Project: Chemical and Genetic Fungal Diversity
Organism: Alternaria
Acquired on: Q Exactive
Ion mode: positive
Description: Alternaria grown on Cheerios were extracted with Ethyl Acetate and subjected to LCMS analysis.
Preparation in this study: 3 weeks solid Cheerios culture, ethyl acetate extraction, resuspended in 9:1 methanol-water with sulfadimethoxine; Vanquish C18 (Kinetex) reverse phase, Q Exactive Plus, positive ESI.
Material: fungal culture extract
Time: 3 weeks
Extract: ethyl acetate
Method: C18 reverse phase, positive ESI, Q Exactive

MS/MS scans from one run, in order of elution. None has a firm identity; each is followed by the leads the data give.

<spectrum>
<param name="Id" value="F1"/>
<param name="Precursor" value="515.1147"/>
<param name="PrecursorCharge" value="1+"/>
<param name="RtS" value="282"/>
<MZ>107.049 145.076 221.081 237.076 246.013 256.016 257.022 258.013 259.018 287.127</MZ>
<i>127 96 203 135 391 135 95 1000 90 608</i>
<annotation>"C7H7O+" "" "C12H13O4+" "C12H13O5+" "C10H7NaO6+•" "" "" "C11H7NaO6+•" "" "C17H19O4+"</annotation>
</spectrum>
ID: Tentative composition C23H24NaO12+. Confidence 0.83.

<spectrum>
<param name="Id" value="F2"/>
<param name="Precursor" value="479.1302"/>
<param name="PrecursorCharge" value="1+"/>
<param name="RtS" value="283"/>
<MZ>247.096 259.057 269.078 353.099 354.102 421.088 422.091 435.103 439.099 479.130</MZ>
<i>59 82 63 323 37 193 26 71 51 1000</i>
<annotation>"C14H15O4+" "C12H12NaO5+" "C14H14NaO4+" "C18H18NaO6+" "" "C21H18NaO8+ (C3H6O lost)" "" "C22H20NaO8+ (C2H4O lost)" "C21H20NaO9+ (C3H4 lost)" "C24H24NaO9+ (precursor)"</annotation>
</spectrum>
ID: Tentative composition C24H24NaO9+. Confidence 0.83.
Chance of each structure for C24H24O9 [M+Na]+: 0.38 COc1cc(C2C3=C(COC3=O)OC(C)(C)Oc3cc4c(cc32)OCO4)cc(OC)c1OC; 0.62 none of these

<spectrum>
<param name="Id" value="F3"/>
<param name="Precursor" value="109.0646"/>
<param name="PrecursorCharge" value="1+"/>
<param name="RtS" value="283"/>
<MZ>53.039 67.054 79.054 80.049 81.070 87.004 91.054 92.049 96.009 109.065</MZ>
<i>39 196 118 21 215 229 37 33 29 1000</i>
<annotation>"C4H5+ (C3H4O lost)" "C5H7+ (C2H2O lost)" "C6H7+ (CH2O lost)" "" "C6H9+ (CO lost)" "" "C7H7+ (H2O lost)" "" "" "C7H9O+ (precursor)"</annotation>
</spectrum>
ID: Composition C7H9O+; not identified further. Possibly formed in the source. Confidence 1.00.

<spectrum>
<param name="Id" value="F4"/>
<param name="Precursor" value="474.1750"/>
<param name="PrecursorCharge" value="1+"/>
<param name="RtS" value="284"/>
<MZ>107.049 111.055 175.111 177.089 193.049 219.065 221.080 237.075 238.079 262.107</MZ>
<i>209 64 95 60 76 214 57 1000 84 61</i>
<annotation>"C7H7O+" "" "C12H15O+" "" "C10H9O4+" "C12H11O4+" "C12H13O4+" "C12H13O5+" "" "C14H16NO4+"</annotation>
</spectrum>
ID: Tentative composition C24H28NO9+. Confidence 0.89.

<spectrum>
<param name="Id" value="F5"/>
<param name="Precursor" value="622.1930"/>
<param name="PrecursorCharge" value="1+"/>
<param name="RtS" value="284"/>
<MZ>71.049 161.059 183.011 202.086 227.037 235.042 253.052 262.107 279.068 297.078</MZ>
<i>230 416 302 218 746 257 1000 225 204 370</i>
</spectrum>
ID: Small ions: 71.049 C4H7O+.

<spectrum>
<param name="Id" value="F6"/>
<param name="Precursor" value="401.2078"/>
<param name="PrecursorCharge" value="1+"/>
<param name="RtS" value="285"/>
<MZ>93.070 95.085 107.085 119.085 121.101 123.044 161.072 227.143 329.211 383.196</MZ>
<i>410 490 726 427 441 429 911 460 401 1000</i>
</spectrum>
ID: Formula candidates: C14H35N4O5P2+ (100% of fragment height). Small ions: 123.044 C7H7O2+, 121.101 C9H13+, 119.085 C9H11+, 107.085 C8H11+, 95.085 C7H11+, 93.070 C7H9+.

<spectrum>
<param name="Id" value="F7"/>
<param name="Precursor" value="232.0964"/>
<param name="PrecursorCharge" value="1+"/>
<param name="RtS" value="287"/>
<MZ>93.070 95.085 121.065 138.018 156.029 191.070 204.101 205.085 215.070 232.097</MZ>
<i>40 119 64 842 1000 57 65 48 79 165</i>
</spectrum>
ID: Tentative composition C13H14NO3+.

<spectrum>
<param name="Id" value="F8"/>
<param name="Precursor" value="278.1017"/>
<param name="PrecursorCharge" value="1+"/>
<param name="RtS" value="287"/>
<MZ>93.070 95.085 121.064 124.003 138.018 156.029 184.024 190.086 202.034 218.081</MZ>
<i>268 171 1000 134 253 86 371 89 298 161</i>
<annotation>"C7H9+ (piece *C=CC=CC=CC)" "C7H11+ (piece *C=CC=CC=CC)" "C8H9O+" "" "C6H4NO3+" "C6H6NO4+" "C7H6NO5+ (piece *C(O)=C1C(=O)NC(CC(=O)O)C1=O)" "C11H12NO2+ (C3H4O3 lost)" "" "C12H12NO3+ (piece *C1NC(=O)C(=C(O)C=CC=CC=CC)C1=O)"</annotation>
</spectrum>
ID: Likely MCA17-1, CC=CC=CC=CC(O)=C1C(=O)NC(CC(=O)O)C1=O (C14H15NO5, [M+H]+). Confidence 0.73.
Chance of each structure for C14H15NO5 [M+H]+: 0.73 MCA17-1, CC=CC=CC=CC(O)=C1C(=O)NC(CC(=O)O)C1=O; 0.27 none of these

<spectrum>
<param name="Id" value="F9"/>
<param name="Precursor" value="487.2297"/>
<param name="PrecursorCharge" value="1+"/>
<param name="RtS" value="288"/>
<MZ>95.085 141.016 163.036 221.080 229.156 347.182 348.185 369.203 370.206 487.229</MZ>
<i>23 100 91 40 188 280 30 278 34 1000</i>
<annotation>"C7H11+" "C4H6NaO4+" "C7H8NaO3+" "C12H13O4+" "C14H22NaO+" "C18H28NaO5+" "" "C21H30NaO4+" "" "C25H36NaO8+ (precursor)"</annotation>
</spectrum>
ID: Tentative composition C25H36NaO8+. Confidence 0.84.

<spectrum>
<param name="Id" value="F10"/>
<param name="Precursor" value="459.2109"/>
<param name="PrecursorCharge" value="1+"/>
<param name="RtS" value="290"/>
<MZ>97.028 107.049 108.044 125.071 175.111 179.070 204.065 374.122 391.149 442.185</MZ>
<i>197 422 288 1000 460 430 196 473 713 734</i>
<annotation>"C5H5O2+" "C7H7O+" "C6H6NO+" "C6H9N2O+" "C12H15O+" "C10H11O3+" "C11H10NO3+" "C19H20NO7+ (C5H11N lost)" "C19H23N2O7+ (C5H8 lost)" "C24H28NO7+ (NH3 lost)"</annotation>
</spectrum>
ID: Tentative composition C24H31N2O7+. Confidence 0.60.

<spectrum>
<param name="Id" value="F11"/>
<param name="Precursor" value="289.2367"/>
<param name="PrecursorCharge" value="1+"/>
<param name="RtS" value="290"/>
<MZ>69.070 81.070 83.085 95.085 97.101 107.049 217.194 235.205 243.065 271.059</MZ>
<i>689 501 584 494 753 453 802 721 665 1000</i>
<annotation>"C5H9+" "C6H9+" "C6H11+" "C7H11+" "C7H13+" "C7H7O+" "C16H25+ (H8O4 lost)" "C16H27O+ (3 H2O lost)" "" ""</annotation>
</spectrum>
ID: Composition C16H33O4+; not identified further. Confidence 1.00.

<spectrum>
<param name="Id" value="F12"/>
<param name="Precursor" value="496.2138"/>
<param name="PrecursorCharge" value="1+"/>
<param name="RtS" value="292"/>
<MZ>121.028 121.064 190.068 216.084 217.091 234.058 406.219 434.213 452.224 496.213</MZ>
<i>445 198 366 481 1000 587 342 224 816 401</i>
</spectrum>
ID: Formula candidates: C28H34NO5S+ (92% of fragment height); C22H35NNaO10+ (89% of fragment height). Under C28H34NO5S+: peaks explained: 452.224 C27H34NO3S+, 434.213 C27H32NO2S+, 406.219 C26H32NOS+, 234.058 C12H12NO2S+, 216.084 C13H14NS+, 190.068 C11H12NS+, 121.064 C8H9O+, 121.028 C7H5O2+. Neutral losses: CO2 to 452.224.

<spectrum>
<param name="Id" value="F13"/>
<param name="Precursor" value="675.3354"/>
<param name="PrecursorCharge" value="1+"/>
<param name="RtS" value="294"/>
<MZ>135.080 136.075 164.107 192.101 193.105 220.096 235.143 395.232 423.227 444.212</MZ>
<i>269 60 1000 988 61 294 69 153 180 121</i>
<annotation>"C9H11O+" "C8H10NO+" "C10H14NO+" "C11H14NO2+" "" "C12H14NO3+" "C13H19N2O2+" "C24H31N2O3+" "C25H31N2O4+" "C23H30N3O6+"</annotation>
</spectrum>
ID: Tentative composition C37H47N4O8+. Confidence 0.51.

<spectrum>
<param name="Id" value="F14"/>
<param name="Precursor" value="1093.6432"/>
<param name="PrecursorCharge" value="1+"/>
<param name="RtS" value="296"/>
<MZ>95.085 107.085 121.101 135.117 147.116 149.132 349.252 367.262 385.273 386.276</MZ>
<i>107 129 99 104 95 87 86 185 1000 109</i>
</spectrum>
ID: Small ions: 149.132 C11H17+, 147.116 C11H15+, 135.117 C10H15+, 121.101 C9H13+, 107.085 C8H11+, 95.085 C7H11+.

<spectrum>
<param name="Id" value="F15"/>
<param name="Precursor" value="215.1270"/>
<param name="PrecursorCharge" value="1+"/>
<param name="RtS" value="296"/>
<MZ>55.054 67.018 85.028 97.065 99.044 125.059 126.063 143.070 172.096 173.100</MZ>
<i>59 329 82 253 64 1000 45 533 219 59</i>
<annotation>"C4H7+" "C4H3O+" "C4H5O2+" "C6H9O+" "C5H7O2+" "C7H9O2+ (C4H10O2 lost)" "" "C7H11O3+ (C4H8O lost)" "" ""</annotation>
</spectrum>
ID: Ion C11H19O4+, likely [M+H]+ of C11H18O4; structure open. Confidence 0.89.

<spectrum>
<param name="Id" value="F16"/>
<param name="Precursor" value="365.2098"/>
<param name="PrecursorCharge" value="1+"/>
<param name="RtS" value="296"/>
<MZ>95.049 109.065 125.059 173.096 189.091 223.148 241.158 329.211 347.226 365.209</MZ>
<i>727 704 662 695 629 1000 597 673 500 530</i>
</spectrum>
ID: Formula candidates: C24H29O3+ (95% of fragment height). Under C24H29O3+: fragments: 241.158 C17H21O+, 223.148 C17H19+, 189.091 C12H13O2+, 173.096 C12H13O+, 125.059 C7H9O2+, 109.065 C7H9O+, 95.049 C6H7O+.

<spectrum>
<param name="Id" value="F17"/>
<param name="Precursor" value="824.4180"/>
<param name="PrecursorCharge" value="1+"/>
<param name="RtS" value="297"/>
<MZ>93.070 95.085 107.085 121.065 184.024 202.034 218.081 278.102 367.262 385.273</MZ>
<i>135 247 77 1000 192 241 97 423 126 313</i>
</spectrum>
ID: Small ions: 121.065 C8H9O+, 107.085 C8H11+, 95.085 C7H11+, 93.070 C7H9+.

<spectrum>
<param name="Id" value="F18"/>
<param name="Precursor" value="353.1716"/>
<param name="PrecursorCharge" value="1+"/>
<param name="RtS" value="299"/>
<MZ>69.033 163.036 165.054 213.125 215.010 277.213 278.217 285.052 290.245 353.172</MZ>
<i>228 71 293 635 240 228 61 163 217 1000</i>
<annotation>"C4H5O+" "C7H8NaO3+" "C9H9O3+" "C13H18NaO+" "" "" "" "" "" "C20H26NaO4+ (precursor)"</annotation>
</spectrum>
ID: Ion C20H26NaO4+, likely [M+Na]+ of C20H26O4; structure open. Confidence 0.89.

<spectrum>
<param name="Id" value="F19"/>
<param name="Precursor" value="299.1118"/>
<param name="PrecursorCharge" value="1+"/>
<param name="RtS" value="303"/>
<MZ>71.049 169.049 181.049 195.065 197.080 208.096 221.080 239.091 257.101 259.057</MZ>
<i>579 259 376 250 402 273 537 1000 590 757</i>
<annotation>"C4H7O+" "C8H9O4+" "C9H9O4+" "C10H11O4+" "C10H13O4+" "" "C12H13O4+ (C2H6O3 lost)" "C12H15O5+ (C2H4O2 lost)" "C12H17O6+ (C2H2O lost)" ""</annotation>
</spectrum>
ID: Ion C14H19O7+, likely [M+H]+ of C14H18O7; structure open. Confidence 0.84.

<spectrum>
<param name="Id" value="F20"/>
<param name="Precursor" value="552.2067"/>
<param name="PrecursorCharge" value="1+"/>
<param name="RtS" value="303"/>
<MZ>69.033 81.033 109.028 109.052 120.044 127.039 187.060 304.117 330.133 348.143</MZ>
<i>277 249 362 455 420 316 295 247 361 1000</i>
<annotation>"C4H5O+" "C5H5O+" "C6H5O2+" "C6H7NO+•" "C7H6NO+" "C6H7O3+" "C8H11O5+" "C16H18NO5+" "C18H20NO5+" "C18H22NO6+"</annotation>
</spectrum>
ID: Tentative composition C26H34NO12+. Confidence 0.84.

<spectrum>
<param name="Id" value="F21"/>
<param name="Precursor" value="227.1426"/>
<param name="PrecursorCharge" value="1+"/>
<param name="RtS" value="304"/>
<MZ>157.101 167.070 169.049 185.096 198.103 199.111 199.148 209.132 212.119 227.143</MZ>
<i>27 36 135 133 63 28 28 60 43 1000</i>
<annotation>"C12H13+ (C4H6O lost)" "" "" "C13H13O+ (C3H6 lost)" "C14H14O+•" "C14H15O+ (C2H4 lost)" "C15H19+ (CO lost)" "C16H17+ (H2O lost)" "C15H16O+•" "C16H19O+ (precursor)"</annotation>
</spectrum>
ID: Composition C16H19O+; not identified further. Confidence 0.92.

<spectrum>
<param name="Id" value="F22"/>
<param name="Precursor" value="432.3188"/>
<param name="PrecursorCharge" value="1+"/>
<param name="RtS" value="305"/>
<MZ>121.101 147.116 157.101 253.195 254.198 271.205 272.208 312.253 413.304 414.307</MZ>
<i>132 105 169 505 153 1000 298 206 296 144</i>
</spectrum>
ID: Small ions: 157.101 C12H13+, 147.116 C11H15+, 121.101 C9H13+.

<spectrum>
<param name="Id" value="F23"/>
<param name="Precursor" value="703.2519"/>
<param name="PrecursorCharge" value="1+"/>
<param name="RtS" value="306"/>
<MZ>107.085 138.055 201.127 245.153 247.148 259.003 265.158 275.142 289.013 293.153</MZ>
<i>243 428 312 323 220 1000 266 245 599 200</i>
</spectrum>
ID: Small ions: 138.055 C7H8NO2+, 107.085 C8H11+.

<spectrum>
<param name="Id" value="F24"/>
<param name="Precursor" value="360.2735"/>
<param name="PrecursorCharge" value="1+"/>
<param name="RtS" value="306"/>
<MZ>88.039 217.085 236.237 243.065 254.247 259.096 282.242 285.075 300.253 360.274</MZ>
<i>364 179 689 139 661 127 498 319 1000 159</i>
<annotation>"C3H6NO2+" "" "C16H30N+" "" "C16H32NO+" "" "C17H32NO2+ (C2H6O3 lost)" "" "C17H34NO3+ (C2H4O2 lost)" "C19H38NO5+ (precursor)"</annotation>
</spectrum>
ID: Ion C19H38NO5+, likely [M+H]+ of C19H37NO5; structure open. Confidence 0.83.

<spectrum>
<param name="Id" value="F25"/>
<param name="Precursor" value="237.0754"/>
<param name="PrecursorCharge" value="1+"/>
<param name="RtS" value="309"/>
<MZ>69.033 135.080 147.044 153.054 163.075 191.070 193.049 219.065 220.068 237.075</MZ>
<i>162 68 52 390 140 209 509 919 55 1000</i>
<annotation>"C4H5O+" "C9H11O+" "C9H7O2+ (C3H6O3 lost)" "C8H9O3+ (C4H4O2 lost)" "C10H11O2+ (C2H2O3 lost)" "C11H11O3+ (CH2O2 lost)" "C10H9O4+ (C2H4O lost)" "C12H11O4+ (H2O lost)" "" "C12H13O5+ (precursor)"</annotation>
</spectrum>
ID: Tentatively Radicinin, CC=Cc1cc2c(c(=O)o1)C(=O)C(O)C(C)O2 or a related isomer (C12H12O5, [M+H]+). Confidence 0.51.
Chance of each structure for C12H12O5 [M+H]+: 0.48 Radicinin, CC=Cc1cc2c(c(=O)o1)C(=O)C(O)C(C)O2; 0.12 CC=Cc1cc2c(c(=O)o1)C(=O)C(O)(CC)O2; 0.40 none of these

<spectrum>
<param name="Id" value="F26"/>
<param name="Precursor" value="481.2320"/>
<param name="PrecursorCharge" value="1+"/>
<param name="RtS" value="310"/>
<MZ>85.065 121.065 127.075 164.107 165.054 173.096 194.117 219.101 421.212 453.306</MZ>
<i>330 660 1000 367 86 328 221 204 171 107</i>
<annotation>"C5H9O+" "C8H9O+" "C7H11O2+" "C10H14NO+" "C9H9O3+" "C12H13O+" "C11H16NO2+" "C13H15O3+" "C25H29N2O4+ (C2H4O2 lost)" ""</annotation>
</spectrum>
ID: Tentative composition C27H33N2O6+. A better scan would help confirm this. Confidence 0.89.

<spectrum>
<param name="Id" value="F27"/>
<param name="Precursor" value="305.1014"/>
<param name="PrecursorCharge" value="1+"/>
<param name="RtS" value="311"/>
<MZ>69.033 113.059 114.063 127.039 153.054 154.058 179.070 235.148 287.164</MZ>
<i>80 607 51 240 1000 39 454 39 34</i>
<annotation>"C4H5O+" "C6H9O2+" "" "C6H7O3+" "C8H9O3+" "" "C10H11O3+" "" ""</annotation>
</spectrum>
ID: Tentative composition C16H17O6+. Confidence 0.84.

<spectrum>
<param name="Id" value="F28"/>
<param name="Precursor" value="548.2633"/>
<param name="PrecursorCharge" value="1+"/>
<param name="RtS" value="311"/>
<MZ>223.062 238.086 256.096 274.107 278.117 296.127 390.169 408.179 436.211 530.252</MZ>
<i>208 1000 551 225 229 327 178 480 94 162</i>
<annotation>"C14H9NO2+•" "C15H12NO2+" "C15H14NO3+" "C15H16NO4+" "C18H16NO2+" "C18H18NO3+" "C24H24NO4+" "C24H26NO5+" "C26H30NO5+" "C32H36NO6+ (H2O lost)"</annotation>
</spectrum>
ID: Tentative composition C32H38NO7+. Confidence 0.78.

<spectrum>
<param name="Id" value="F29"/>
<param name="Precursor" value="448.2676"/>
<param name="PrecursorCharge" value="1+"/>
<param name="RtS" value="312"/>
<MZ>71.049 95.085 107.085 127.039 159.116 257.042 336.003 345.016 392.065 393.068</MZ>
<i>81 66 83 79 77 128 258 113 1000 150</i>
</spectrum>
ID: Tentative composition C25H38NO6+. A better scan would help confirm this. Much of the strong signal is not assigned to this ion.

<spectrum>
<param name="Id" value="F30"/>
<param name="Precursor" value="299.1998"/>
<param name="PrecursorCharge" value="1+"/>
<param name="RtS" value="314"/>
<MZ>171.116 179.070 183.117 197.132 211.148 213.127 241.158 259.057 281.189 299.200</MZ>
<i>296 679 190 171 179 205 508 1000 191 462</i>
<annotation>"C13H15+" "" "C14H15+" "C15H17+" "C16H19+ (C4H8O2 lost)" "C15H17O+ (C5H10O lost)" "C17H21O+ (C3H6O lost)" "" "C20H25O+ (H2O lost)" "C20H27O2+ (precursor)"</annotation>
</spectrum>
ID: Composition C20H27O2+; not identified further. Confidence 1.00.

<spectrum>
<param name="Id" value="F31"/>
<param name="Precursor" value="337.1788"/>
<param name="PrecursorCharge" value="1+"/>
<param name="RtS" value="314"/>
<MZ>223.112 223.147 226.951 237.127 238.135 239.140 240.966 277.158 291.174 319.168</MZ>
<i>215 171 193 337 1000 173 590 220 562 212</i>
<annotation>"C16H15O+" "C17H19+" "" "C17H17O+" "C17H18O+•" "" "" "C20H21O+ (C2H4O2 lost)" "C21H23O+ (CH2O2 lost)" "C22H23O2+ (H2O lost)"</annotation>
</spectrum>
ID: Ion C22H25O3+, likely [M+H]+ of C22H24O3; structure open. Confidence 0.85.
Chance of each structure for C22H24O3 [M+H]+: 0.15 COc1cc(C)c2cc(C(C)=CC=CC(C)=CC(=O)O)ccc2c1C; 0.85 none of these

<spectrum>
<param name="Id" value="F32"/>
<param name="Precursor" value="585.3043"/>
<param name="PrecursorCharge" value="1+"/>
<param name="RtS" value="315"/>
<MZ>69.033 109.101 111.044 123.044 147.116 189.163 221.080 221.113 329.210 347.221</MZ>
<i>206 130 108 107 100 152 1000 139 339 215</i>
<annotation>"C4H5O+" "C8H13+" "C6H7O2+" "C7H7O2+" "C11H15+" "C14H21+" "C12H13O4+" "" "C21H29O3+" "C21H31O4+"</annotation>
</spectrum>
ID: Tentative composition C33H45O9+. Confidence 0.79.

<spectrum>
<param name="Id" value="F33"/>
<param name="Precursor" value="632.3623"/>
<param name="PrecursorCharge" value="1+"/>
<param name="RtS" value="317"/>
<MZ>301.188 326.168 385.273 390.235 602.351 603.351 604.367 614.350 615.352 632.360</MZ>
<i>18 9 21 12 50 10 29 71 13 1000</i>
<annotation>"C16H26N2NaO2+" "C13H25N3NaO5+" "C25H37O3+" "" "C29H49N5NaO7+ (CH2O lost)" "" "C29H51N5NaO7+ (CO lost)" "C30H49N5NaO7+ (H2O lost)" "" "C30H51N5NaO8+ (precursor)"</annotation>
</spectrum>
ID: Ion C30H51N5NaO8+, likely [M+Na]+ of C30H51N5O8; structure open. A better scan would help confirm this. Confidence 0.90.

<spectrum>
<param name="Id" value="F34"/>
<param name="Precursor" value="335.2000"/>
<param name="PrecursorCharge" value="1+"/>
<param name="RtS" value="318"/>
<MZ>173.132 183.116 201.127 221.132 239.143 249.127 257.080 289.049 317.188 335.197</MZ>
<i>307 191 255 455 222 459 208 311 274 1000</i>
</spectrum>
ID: Small ions: 173.132 C13H17+.
